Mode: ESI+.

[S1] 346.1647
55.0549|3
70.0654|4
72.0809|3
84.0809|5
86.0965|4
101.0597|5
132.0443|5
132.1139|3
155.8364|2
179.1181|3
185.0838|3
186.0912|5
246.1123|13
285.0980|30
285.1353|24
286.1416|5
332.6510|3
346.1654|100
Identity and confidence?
Small ions: 132.1139 C5H14N3O+, 101.0597 C5H9O2+, 86.0965 C5H12N+, 84.0809 C5H10N+, 72.0809 C4H10N+, 70.0654 C4H8N+, 55.0549 C4H7+. No formula scored well. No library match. Retention time: 50 s.

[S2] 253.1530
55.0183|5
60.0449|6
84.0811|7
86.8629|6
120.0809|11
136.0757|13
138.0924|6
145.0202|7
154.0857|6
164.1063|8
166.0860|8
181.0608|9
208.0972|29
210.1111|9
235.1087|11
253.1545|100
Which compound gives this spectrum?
Small ions: 136.0757 C8H10NO+, 120.0809 C8H10N+, 84.0811 C5H10N+, 60.0449 C2H6NO+, 55.0183 C3H3O+. No formula scored well. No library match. Retention time: 64 s.

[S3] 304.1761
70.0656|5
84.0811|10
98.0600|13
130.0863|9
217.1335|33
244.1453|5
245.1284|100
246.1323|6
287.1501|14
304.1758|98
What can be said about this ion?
[M+H]+ of C15H21N5O2; probably N=C(N)NCCCC1NC(=O)C(Cc2ccccc2)NC1=O or a near isomer. Likely class: Carboxylic acids and derivatives. (p = 0.74). Retention time: 45 s.
Peaks: 70.0656: C4H8N+; 84.0811: C5H10N+; 98.0600: C5H8NO+; 130.0863: C6H12NO2+; 217.1335: C13H17N2O+; 244.1453: C14H18N3O+; 245.1284: C14H17N2O2+; 287.1501: C15H19N4O2+; 304.1758: precursor
Chance of each structure for C15H21N5O2 [M+H]+: N=C(N)NCCCC1NC(=O)C(Cc2ccccc2)NC1=O, p=74%; something else, p=26%

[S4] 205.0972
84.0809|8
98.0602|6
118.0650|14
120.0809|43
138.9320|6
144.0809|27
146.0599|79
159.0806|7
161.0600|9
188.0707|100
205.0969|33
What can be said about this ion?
Likely Tryptophan, NC(Cc1c[nH]c2ccccc12)C(=O)O (C11H12N2O2, [M+H]+). (p = 0.80). Retention time: 51 s.
Peaks: 84.0809: C5H10N+; 98.0602: C5H8NO+; 118.0650: C8H8N+ (*c1c[nH]c2ccccc12); 120.0809: C8H10N+; 144.0809: C10H10N+; 146.0599: C9H8NO+; 161.0600: C10H9O2+; 188.0707: C11H10NO2+; 205.0969: precursor
Chance of each structure for C11H12N2O2 [M+H]+: Tryptophan, NC(Cc1c[nH]c2ccccc12)C(=O)O, p=80%; something else, p=20%

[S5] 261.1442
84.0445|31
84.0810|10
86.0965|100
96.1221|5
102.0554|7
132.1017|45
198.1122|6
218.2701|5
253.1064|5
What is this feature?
[M+H]+ of C11H20N2O5; a weak lead is gamma-Glutamylleucine, CC(C)CC(NC(=O)CCC(N)C(=O)O)C(=O)O or something close to it. (p = 0.56). Retention time: 54 s.
Peaks: 84.0445: C4H6NO+; 84.0810: C5H10N+; 86.0965: C5H12N+; 102.0554: C4H8NO2+; 132.1017: C6H14NO2+; 198.1122: C10H16NO3+
Chance of each structure for C11H20N2O5 [M+H]+: gamma-Glutamylleucine, CC(C)CC(NC(=O)CCC(N)C(=O)O)C(=O)O, p=56%; gamma-Glu-Ile, CCC(C)C(NC(=O)CCC(N)C(=O)O)C(=O)O, p=15%; 2-[[(4S)-4-amino-4-carboxybutanoyl]amino]hexanoic acid, CCCCC(NC(=O)CCC(N)C(=O)O)C(=O)O, p=8%; something else, p=21%

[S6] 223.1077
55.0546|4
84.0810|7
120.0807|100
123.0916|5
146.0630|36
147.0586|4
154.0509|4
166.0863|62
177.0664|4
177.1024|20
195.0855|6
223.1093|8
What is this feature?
[M+H]+ of C11H14N2O3; probably Glycyl-phenylalanine, NCC(=O)NC(Cc1ccccc1)C(=O)O or a near isomer. Likely class: Carboxylic acids and derivatives. (p = 0.90). Retention time: 49 s.
Peaks: 55.0546: C4H7+; 84.0810: C5H10N+; 120.0807: C8H10N+; 123.0916: C7H11N2+; 166.0863: C9H12NO2+; 177.0664: C9H9N2O2+; 177.1024: C10H13N2O+; 223.1093: precursor
Chance of each structure for C11H14N2O3 [M+H]+: Glycyl-phenylalanine, NCC(=O)NC(Cc1ccccc1)C(=O)O, p=90%; something else, p=10%

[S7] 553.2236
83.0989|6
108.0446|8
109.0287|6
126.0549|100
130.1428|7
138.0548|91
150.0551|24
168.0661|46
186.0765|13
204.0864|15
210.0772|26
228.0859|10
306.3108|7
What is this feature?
Likely formula C22H36N2O14 ([M+H]+, ion C22H37N2O14+). (p = 0.82). Retention time: 43 s.
Peaks: 108.0446: C6H6NO+; 109.0287: C6H5O2+; 126.0549: C6H8NO2+; 138.0548: C7H8NO2+; 150.0551: C8H8NO2+; 168.0661: C8H10NO3+; 186.0765: C8H12NO4+; 204.0864: C8H14NO5+; 228.0859: C10H14NO5+

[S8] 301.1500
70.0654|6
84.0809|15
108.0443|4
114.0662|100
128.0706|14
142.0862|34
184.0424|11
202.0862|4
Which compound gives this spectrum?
Tentative formulas, best first: C12H21N4O5+, score 0.54. The first would be C12H20N4O5 as [M+H]+. If C12H21N4O5+: fragment formulas: 142.0862 C7H12NO2+, 128.0706 C6H10NO2+, 114.0662 C4H8N3O+, 108.0443 C6H6NO+, 84.0809 C5H10N+, 70.0654 C4H8N+. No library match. Retention time: 62 s.

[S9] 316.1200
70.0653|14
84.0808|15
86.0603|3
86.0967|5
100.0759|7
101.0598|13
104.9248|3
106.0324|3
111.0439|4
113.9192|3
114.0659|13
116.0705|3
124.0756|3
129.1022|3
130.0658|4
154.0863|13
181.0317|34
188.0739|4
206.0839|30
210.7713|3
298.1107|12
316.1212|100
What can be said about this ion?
Losses from the precursor: H2O to 298.1107. Small ions: 154.0863 C8H12NO2+, 130.0658 C9H8N+, 124.0756 C7H10NO+, 116.0705 C5H10NO2+, 114.0659 C4H8N3O+, 111.0439 C6H7O2+, 101.0598 C5H9O2+, 100.0759 C5H10NO+, 86.0967 C5H12N+, 86.0603 C4H8NO+, 84.0808 C5H10N+, 70.0653 C4H8N+. Tentative formulas, best first: C14H22NO5S+, score 0.14. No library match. Retention time: 43 s.

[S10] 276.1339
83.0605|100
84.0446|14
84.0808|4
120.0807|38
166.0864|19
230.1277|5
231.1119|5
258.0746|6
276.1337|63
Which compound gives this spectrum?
[M+H-H2O]+ of C14H19N3O4; a weak lead is Gln-Phe, NC(=O)CCC(N)C(=O)NC(Cc1ccccc1)C(=O)O or something close to it. (p = 0.55). Retention time: 51 s.
Peaks: 83.0605: C4H7N2+; 84.0446: C4H6NO+; 84.0808: C5H10N+; 120.0807: C8H10N+; 166.0864: C9H12NO2+; 231.1119: C13H15N2O2+; 276.1337: precursor
Chance of each structure: Gln-Phe, NC(=O)CCC(N)C(=O)NC(Cc1ccccc1)C(=O)O as [M+H-H2O]+, p=55%; N#CCCC(N)C(=O)NC(Cc1ccccc1)C(=O)O as [M+H]+ (in silico), p=6%; something else, p=39%

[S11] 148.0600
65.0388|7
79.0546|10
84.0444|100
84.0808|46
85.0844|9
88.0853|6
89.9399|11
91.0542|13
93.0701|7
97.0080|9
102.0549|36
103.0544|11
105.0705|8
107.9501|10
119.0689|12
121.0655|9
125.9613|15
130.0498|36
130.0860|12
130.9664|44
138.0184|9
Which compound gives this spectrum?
[M+H]+ of C5H9NO4; best candidate, uncertain: glutamic acid, NC(CCC(=O)O)C(=O)O. Retention time: 55 s.

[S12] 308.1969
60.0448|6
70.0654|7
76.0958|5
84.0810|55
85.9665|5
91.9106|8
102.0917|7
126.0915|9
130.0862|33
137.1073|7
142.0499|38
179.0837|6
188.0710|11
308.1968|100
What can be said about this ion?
Best ion formula, uncertain: C16H26N3O3+. This scan alone may not settle the call. (p = 0.76). Retention time: 43 s.
Peaks: 60.0448: C2H6NO+; 70.0654: C4H8N+; 84.0810: C5H10N+; 102.0917: C5H12NO+; 126.0915: C7H12NO+; 130.0862: C6H12NO2+; 137.1073: C8H13N2+; 142.0499: C6H8NO3+; 308.1968: precursor

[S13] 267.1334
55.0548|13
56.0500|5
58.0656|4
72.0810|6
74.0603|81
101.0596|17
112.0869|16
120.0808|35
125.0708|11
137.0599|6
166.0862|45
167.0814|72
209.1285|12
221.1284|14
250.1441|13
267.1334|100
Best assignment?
[M+H]+ of C13H18N2O4; a weak lead is H-Thr-Phe-OH, CC(O)C(N)C(=O)NC(Cc1ccccc1)C(=O)O or something close to it. (p = 0.64). Retention time: 54 s.
Peaks: 55.0548: C4H7+; 56.0500: C3H6N+; 58.0656: C3H8N+; 72.0810: C4H10N+; 74.0603: C3H8NO+; 101.0596: C5H9O2+; 120.0808: C8H10N+; 125.0708: C6H9N2O+; 137.0599: C8H9O2+; 166.0862: C9H12NO2+; 167.0814: C8H11N2O2+; 209.1285: C11H17N2O2+; 221.1284: C12H17N2O2+; 267.1334: precursor
Chance of each structure for C13H18N2O4 [M+H]+: H-Thr-Phe-OH, CC(O)C(N)C(=O)NC(Cc1ccccc1)C(=O)O, p=64%; something else, p=36%

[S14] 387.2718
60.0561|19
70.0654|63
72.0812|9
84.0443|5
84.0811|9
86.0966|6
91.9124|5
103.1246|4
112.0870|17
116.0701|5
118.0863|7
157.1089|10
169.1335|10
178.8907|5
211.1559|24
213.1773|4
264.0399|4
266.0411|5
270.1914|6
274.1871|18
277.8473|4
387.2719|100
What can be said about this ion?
Likely formula C17H34N6O4 ([M+H]+, ion C17H35N6O4+). This scan alone may not settle the call. (p = 0.86). Retention time: 45 s.
Peaks: 70.0654: C4H8N+; 72.0812: C4H10N+; 84.0443: C4H6NO+; 84.0811: C5H10N+; 86.0966: C5H12N+; 112.0870: C5H10N3+; 116.0701: C5H10NO2+; 118.0863: C5H12NO2+; 157.1089: C6H13N4O+; 169.1335: C9H17N2O+; 211.1559: C10H19N4O+; 270.1914: C12H24N5O2+; 274.1871: C11H24N5O3+; 387.2719: precursor

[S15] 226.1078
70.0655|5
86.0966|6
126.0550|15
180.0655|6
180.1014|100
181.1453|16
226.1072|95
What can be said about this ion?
The ion is C11H16NO4+. This scan alone may not settle the call. (p = 0.92). Retention time: 70 s.
Peaks: 70.0655: C4H8N+; 86.0966: C5H12N+; 126.0550: C6H8NO2+; 180.0655: C9H10NO3+; 180.1014: C10H14NO2+; 226.1072: precursor

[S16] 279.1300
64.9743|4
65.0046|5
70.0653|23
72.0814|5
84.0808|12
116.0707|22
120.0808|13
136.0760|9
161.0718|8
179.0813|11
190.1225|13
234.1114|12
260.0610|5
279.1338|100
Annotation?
Small ions: 136.0760 C8H10NO+, 120.0808 C8H10N+, 116.0707 C5H10NO2+, 84.0808 C5H10N+, 72.0814 C4H10N+, 70.0653 C4H8N+. No formula scored well. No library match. Retention time: 48 s.

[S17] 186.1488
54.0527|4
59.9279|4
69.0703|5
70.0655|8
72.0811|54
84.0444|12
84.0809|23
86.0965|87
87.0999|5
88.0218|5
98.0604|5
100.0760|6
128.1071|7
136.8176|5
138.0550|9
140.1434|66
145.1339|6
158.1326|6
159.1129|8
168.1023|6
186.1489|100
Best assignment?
Likely formula C10H19NO2 ([M+H]+, ion C10H20NO2+). Likely class: Carboxylic acids and derivatives. This scan alone may not settle the call. (p = 0.91). Retention time: 49 s.
Peaks: 69.0703: C5H9+; 70.0655: C4H8N+; 72.0811: C4H10N+; 84.0444: C4H6NO+; 84.0809: C5H10N+; 86.0965: C5H12N+; 98.0604: C5H8NO+; 100.0760: C5H10NO+; 128.1071: C7H14NO+; 140.1434: C9H18N+; 186.1489: precursor

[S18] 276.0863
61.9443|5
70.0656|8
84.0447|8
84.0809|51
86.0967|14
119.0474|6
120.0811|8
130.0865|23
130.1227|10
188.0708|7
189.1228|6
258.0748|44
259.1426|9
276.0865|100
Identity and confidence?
Best ion formula, uncertain: C14H14NO5+. This ion alone may not settle the call. Retention time: 45 s.

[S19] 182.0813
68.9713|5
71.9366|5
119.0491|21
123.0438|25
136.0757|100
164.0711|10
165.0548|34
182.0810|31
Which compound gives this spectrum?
[M+H]+ of C9H11NO3; probably Tyrosine, NC(Cc1ccc(O)cc1)C(=O)O or a near isomer. (p = 0.72). Retention time: 64 s.
Peaks: 119.0491: C8H7O+; 123.0438: C7H7O2+; 136.0757: C8H10NO+; 164.0711: C9H10NO2+; 165.0548: C9H9O3+; 182.0810: precursor
Chance of each structure for C9H11NO3 [M+H]+: Tyrosine, NC(Cc1ccc(O)cc1)C(=O)O, p=45%; something else, p=55%

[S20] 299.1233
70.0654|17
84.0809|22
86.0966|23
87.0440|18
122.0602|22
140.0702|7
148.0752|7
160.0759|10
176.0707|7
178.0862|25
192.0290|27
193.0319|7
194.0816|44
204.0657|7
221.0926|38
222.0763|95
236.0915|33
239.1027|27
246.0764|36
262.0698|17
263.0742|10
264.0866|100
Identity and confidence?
The ion is C13H19N2O6+. This scan alone may not settle the call. (p = 0.92). Retention time: 42 s.
Peaks: 70.0654: C4H8N+; 84.0809: C5H10N+; 86.0966: C5H12N+; 87.0440: C4H7O2+; 122.0602: C7H8NO+; 140.0702: C7H10NO2+; 148.0752: C9H10NO+; 160.0759: C10H10NO+; 176.0707: C10H10NO2+; 178.0862: C10H12NO2+; 194.0816: C10H12NO3+; 204.0657: C11H10NO3+; 221.0926: C11H13N2O3+; 222.0763: C11H12NO4+; 236.0915: C12H14NO4+; 239.1027: C11H15N2O4+; 246.0764: C13H12NO4+; 264.0866: C13H14NO5+

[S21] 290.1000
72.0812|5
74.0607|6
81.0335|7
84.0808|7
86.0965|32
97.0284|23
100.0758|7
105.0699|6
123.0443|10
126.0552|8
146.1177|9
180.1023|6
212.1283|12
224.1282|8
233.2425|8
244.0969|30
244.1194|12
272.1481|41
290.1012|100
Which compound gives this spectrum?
Small ions: 146.1177 C7H16NO2+, 126.0552 C6H8NO2+, 123.0443 C7H7O2+, 105.0699 C8H9+, 100.0758 C5H10NO+, 97.0284 C5H5O2+, 86.0965 C5H12N+, 84.0808 C5H10N+, 81.0335 C5H5O+, 74.0607 C3H8NO+, 72.0812 C4H10N+. No formula scored well. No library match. Retention time: 60 s.

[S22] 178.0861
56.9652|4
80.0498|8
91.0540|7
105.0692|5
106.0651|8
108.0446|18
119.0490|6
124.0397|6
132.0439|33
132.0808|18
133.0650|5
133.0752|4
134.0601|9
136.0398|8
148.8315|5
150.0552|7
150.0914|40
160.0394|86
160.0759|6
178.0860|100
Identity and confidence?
The ion is C10H12NO2+. (p = 0.98). Retention time: 43 s.
Peaks: 80.0498: C5H6N+; 91.0540: C7H7+; 105.0692: C8H9+; 106.0651: C7H8N+; 108.0446: C6H6NO+; 119.0490: C8H7O+; 124.0397: C6H6NO2+; 132.0439: C8H6NO+; 132.0808: C9H10N+; 133.0650: C9H9O+; 134.0601: C8H8NO+; 136.0398: C7H6NO2+; 150.0552: C8H8NO2+; 150.0914: C9H12NO+; 160.0759: C10H10NO+; 178.0860: precursor

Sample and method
Source: Mus musculus
Mass spectrometer: Q Exactive
Strain: C57BL/6N
Latitude and longitude as deposited: 40.10 N, 107.25 W
Material: feces
Treatment: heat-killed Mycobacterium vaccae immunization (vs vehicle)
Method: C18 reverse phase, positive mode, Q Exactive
Time: day 62
Social defeat: SD
Setting: normal light:dark cycle
Data set: ONR Primary - Stool
